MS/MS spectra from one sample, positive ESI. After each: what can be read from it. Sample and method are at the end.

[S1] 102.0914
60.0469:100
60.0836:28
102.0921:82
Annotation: Best ion formula, uncertain: C5H12NO+. Elutes at 2.4 min.

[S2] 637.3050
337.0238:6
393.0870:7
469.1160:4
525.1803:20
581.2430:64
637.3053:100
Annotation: Best ion formula, uncertain: C33H51O8P2+. Another ion of the same compound would help confirm this. Confidence 0.76. Elutes at 2.6 min.
Annotated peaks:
  m/z 637.3053 C33H51O8P2+ (precursor)
  m/z 581.2430 C29H43O8P2+
  m/z 525.1803 C25H35O8P2+
  m/z 469.1160 C21H27O8P2+
  m/z 393.0870 C15H23O8P2+

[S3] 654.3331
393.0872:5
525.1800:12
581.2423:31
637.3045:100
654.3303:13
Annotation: Tentatively CC(C)(C)c1ccc(OP2(=O)OCC3(CO2)COP(=O)(Oc2ccc(C(C)(C)C)cc2C(C)(C)C)OC3)c(C(C)(C)C)c1 (C33H50O8P2, [M+NH4]+). Confidence 0.63. Elutes at 2.7 min.
Annotated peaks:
  m/z 654.3303 C33H54NO8P2+ (precursor)
  m/z 637.3045 C33H51O8P2+
  m/z 581.2423 C29H43O8P2+
  m/z 525.1800 C25H35O8P2+
  m/z 393.0872 C15H23O8P2+
Candidates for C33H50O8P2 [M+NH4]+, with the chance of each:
  CC(C)(C)c1ccc(OP2(=O)OCC3(CO2)COP(=O)(Oc2ccc(C(C)(C)C)cc2C(C)(C)C)OC3)c(C(C)(C)C)c1 63%
  none of these 37%

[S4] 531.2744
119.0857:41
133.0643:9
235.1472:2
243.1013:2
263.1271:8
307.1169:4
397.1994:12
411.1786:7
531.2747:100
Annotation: Low-mass fragments fit 119.0857 C9H11+. Candidate ion formulas, none certain: C33H39O6+ (score 0.33, explains 92%). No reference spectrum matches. Elutes at 2.8 min.

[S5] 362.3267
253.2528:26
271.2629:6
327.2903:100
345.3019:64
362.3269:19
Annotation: Likely the lipid MG 17:0 (C20H40O4, [M+NH4]+). Confidence 0.83. Elutes at 3.1 min.
Annotated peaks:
  m/z 362.3269 C20H44NO4+ (precursor)
  m/z 345.3019 C20H41O4+
  m/z 327.2903 C20H39O3+
  m/z 271.2629 C17H35O2+
  m/z 253.2528 C17H33O+

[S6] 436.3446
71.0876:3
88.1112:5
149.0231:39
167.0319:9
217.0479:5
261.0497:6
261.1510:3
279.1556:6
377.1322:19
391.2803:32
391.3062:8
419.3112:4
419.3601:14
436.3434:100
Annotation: Ion formula C26H46NO4+; adduct and structure open. A better scan would help confirm this. Elutes at 3.4 min.

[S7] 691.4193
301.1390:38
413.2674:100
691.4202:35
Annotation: Best ion formula, uncertain: C40H60NaO8+. Confidence 0.64. Elutes at 3.4 min.
Annotated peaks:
  m/z 691.4202 C40H60NaO8+ (precursor)
  m/z 301.1390 C16H22NaO4+

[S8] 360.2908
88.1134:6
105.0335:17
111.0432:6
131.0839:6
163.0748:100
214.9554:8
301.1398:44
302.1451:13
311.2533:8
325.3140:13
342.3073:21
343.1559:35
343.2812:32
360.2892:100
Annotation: Best ion formula, uncertain: C23H38NO2+. Elutes at 3.7 min.

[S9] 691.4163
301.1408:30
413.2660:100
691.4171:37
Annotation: Best ion formula, uncertain: C40H60NaO8+. A better scan would help confirm this. Confidence 0.83. Elutes at 3.8 min.
Annotated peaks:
  m/z 691.4171 C40H60NaO8+ (precursor)
  m/z 301.1408 C16H22NaO4+

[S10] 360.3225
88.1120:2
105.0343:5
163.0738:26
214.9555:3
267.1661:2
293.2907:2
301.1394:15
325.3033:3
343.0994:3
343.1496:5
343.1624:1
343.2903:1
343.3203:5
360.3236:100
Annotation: Ion formula C22H43NNaO+; adduct and structure open. Another ion of the same compound would help confirm this. Elutes at 4.0 min.

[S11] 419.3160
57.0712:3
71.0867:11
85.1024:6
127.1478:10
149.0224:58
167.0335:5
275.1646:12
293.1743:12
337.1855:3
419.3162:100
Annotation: [M+H]+ of C26H42O4; probably Diisononyl phthalate, CC(C)CCCCCCOC(=O)c1ccccc1C(=O)OCCCCCCC(C)C or a near isomer. Likely class: Benzene and substituted derivatives. Confidence 0.76. Elutes at 4.6 min.
Annotated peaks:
  m/z 419.3162 C26H43O4+ (precursor)
  m/z 293.1743 C17H25O4+
  m/z 275.1646 C17H23O3+
  m/z 167.0335 C8H7O4+
  m/z 149.0224 C8H5O3+
  m/z 127.1478 C9H19+
Candidates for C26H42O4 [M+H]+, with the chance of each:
  Diisononyl phthalate, CC(C)CCCCCCOC(=O)c1ccccc1C(=O)OCCCCCCC(C)C 76%
  Bis(3,5,5-trimethylhexyl) phthalate, CC(CCOC(=O)c1ccccc1C(=O)OCCC(C)CC(C)(C)C)CC(C)(C)C 8%
  none of these 16%

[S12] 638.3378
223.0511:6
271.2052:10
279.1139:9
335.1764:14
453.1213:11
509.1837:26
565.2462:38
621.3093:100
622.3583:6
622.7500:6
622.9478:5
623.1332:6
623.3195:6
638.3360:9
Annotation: Best ion formula, uncertain: C33H54NO7P2+. Confidence 0.59. Elutes at 4.7 min.
Annotated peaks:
  m/z 638.3360 C33H54NO7P2+ (precursor)
  m/z 621.3093 C33H51O7P2+
  m/z 565.2462 C29H43O7P2+
  m/z 509.1837 C25H35O7P2+
  m/z 453.1213 C21H27O7P2+
  m/z 279.1139 C15H20O3P+
  m/z 271.2052 C19H27O+
  m/z 223.0511 C11H12O3P+
Candidates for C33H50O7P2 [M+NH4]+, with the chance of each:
  CC(C)(C)c1ccc(OP2OCC3(CO2)COP(=O)(Oc2ccc(C(C)(C)C)cc2C(C)(C)C)OC3)c(C(C)(C)C)c1 39%
  none of these 61%

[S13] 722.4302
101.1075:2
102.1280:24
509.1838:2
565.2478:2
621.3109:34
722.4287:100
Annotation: Low-mass fragments fit 102.1280 C6H16N+, 101.1075 C5H13N2+. Formula: undetermined. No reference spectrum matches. Elutes at 4.8 min.

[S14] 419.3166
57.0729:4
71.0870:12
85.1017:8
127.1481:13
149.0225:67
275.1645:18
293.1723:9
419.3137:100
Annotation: [M+H]+ of C26H42O4; probably Diisononyl phthalate, CC(C)CCCCCCOC(=O)c1ccccc1C(=O)OCCCCCCC(C)C or a near isomer. Likely class: Benzene and substituted derivatives. Confidence 0.76. Elutes at 4.9 min.
Annotated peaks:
  m/z 419.3137 C26H43O4+ (precursor)
  m/z 275.1645 C17H23O3+
  m/z 149.0225 C8H5O3+
  m/z 127.1481 C9H19+
  m/z 85.1017 C6H13+
Candidates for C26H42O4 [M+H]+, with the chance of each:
  Diisononyl phthalate, CC(C)CCCCCCOC(=O)c1ccccc1C(=O)OCCCCCCC(C)C 76%
  Bis(3,5,5-trimethylhexyl) phthalate, CC(CCOC(=O)c1ccccc1C(=O)OCCC(C)CC(C)(C)C)CC(C)(C)C 8%
  none of these 16%

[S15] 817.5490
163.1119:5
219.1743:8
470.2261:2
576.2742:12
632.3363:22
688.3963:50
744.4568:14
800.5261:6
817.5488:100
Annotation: Best ion formula, uncertain: C48H73N4O7+. A better scan would help confirm this. Confidence 0.71. Elutes at 5.1 min.
Annotated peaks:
  m/z 817.5488 C48H73N4O7+ (precursor)
  m/z 744.4568 C44H62N3O7+
  m/z 688.3963 C40H54N3O7+
  m/z 632.3363 C36H46N3O7+
  m/z 470.2261 C25H32N3O6+
  m/z 219.1743 C15H23O+
  m/z 163.1119 C11H15O+

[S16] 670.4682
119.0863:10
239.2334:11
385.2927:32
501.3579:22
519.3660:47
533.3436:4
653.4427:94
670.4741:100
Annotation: Precursor loses NH3 to 653.4427. Low-mass fragments fit 119.0863 C9H11+. Formula: undetermined. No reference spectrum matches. Elutes at 5.1 min.

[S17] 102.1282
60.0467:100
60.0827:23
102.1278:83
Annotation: Best ion formula, uncertain: C6H16N+. Elutes at 5.2 min.

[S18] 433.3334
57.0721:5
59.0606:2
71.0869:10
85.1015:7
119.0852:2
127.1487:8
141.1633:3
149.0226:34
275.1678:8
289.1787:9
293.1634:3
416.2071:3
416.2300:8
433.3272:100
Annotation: Low-mass fragments fit 141.1633 C10H21+, 127.1487 C9H19+, 119.0852 C9H11+, 85.1015 C6H13+, 59.0606 C2H7N2+. Candidate ion formulas, none certain: C27H45O4+ (score 0.21, explains 44%). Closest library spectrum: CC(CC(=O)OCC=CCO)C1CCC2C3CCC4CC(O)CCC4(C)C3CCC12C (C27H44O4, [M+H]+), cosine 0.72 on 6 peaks; too weak to name it. Elutes at 5.2 min.

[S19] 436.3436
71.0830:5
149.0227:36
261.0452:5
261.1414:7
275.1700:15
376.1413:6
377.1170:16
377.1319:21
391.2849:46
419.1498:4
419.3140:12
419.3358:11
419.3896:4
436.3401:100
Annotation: Likely formula C26H42O4 ([M+NH4]+, ion C26H46NO4+). Likely class: Benzene and substituted derivatives. A better scan would help confirm this. Confidence 0.88. Elutes at 5.3 min.
Annotated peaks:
  m/z 436.3401 C26H46NO4+ (precursor)
  m/z 419.3140 C26H43O4+
  m/z 391.2849 C24H39O4+
  m/z 149.0227 C8H5O3+

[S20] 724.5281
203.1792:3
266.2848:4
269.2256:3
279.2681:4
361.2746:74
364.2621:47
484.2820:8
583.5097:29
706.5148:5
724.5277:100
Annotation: Tentatively the lipid PE O-36:5 (C41H74NO7P, [M+H]+). Confidence 0.59. Elutes at 6.6 min.
Annotated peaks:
  m/z 724.5277 C41H75NO7P+ (precursor)
  m/z 706.5148 C41H73NO6P+
  m/z 583.5097 C39H67O3+
  m/z 484.2820 C25H43NO6P+
  m/z 361.2746 C23H37O3+
  m/z 279.2681 C19H35O+
  m/z 269.2256 C20H29+
  m/z 266.2848 C18H36N+
  m/z 203.1792 C15H23+

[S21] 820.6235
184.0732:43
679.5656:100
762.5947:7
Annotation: Likely formula C48H86NO7P ([M+H]+, ion C48H87NO7P+). Confidence 0.79. Elutes at 7.0 min.
Annotated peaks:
  m/z 184.0732 C5H15NO4P+

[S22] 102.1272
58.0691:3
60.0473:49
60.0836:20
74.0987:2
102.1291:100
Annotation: Best ion formula, uncertain: C6H16N+. Elutes at 7.3 min.

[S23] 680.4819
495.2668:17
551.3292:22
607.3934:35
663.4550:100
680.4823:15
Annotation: [M+NH4]+ of C42H63O4P, probably Tris(2,4-di-tert-butylphenyl)phosphate, CC(C)(C)c1ccc(OP(=O)(Oc2ccc(C(C)(C)C)cc2C(C)(C)C)Oc2ccc(C(C)(C)C)cc2C(C)(C)C)c(C(C)(C)C)c1. Likely class: Organic phosphoric acids and derivatives. Confidence 0.73. Elutes at 7.7 min.
Annotated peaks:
  m/z 680.4823 C42H67NO4P+ (precursor)
  m/z 663.4550 C42H64O4P+
  m/z 607.3934 C38H56O4P+
  m/z 551.3292 C34H48O4P+
  m/z 495.2668 C30H40O4P+
Candidates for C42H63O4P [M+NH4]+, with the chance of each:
  Tris(2,4-di-tert-butylphenyl)phosphate, CC(C)(C)c1ccc(OP(=O)(Oc2ccc(C(C)(C)C)cc2C(C)(C)C)Oc2ccc(C(C)(C)C)cc2C(C)(C)C)c(C(C)(C)C)c1 73%
  tris(3,5-ditert-butylphenyl) phosphate, CC(C)(C)c1cc(OP(=O)(Oc2cc(C(C)(C)C)cc(C(C)(C)C)c2)Oc2cc(C(C)(C)C)cc(C(C)(C)C)c2)cc(C(C)(C)C)c1 4%
  none of these 23%

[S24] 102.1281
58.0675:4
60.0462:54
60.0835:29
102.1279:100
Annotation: Best ion formula, uncertain: C6H16N+. Elutes at 8.5 min.

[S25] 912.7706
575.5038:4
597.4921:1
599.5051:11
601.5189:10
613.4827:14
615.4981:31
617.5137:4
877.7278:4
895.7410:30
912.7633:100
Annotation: Best ion formula, uncertain: C57H102NO7+. Elutes at 9.1 min.
Annotated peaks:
  m/z 912.7633 C57H102NO7+ (precursor)
  m/z 895.7410 C57H99O7+
  m/z 877.7278 C57H97O6+
  m/z 617.5137 C39H69O5+
  m/z 615.4981 C39H67O5+
  m/z 613.4827 C39H65O5+
  m/z 601.5189 C39H69O4+
  m/z 599.5051 C39H67O4+
  m/z 575.5038 C37H67O4+

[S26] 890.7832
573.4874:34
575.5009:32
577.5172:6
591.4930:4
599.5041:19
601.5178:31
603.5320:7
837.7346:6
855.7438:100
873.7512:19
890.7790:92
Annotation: Best ion formula, uncertain: C55H104NO7+. Elutes at 9.2 min.
Annotated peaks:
  m/z 890.7790 C55H104NO7+ (precursor)
  m/z 873.7512 C55H101O7+
  m/z 855.7438 C55H99O6+
  m/z 837.7346 C55H97O5+
  m/z 603.5320 C39H71O4+
  m/z 601.5178 C39H69O4+
  m/z 577.5172 C37H69O4+
  m/z 575.5009 C37H67O4+
  m/z 573.4874 C37H65O4+

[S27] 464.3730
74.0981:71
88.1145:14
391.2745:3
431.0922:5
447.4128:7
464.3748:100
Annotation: Best ion formula, uncertain: C28H50NO4+. A better scan would help confirm this. Elutes at 10.8 min.

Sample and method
Species: Mus musculus
Material: tibialis anterior skeletal muscle
Health: muscular dystrophy model
Method: positive mode
Genotype: mdx/mTR mutant
Title: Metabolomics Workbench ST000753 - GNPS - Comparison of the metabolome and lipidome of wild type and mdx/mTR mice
Keywords: Metabolomics Workbench, ST000753, MS analysis
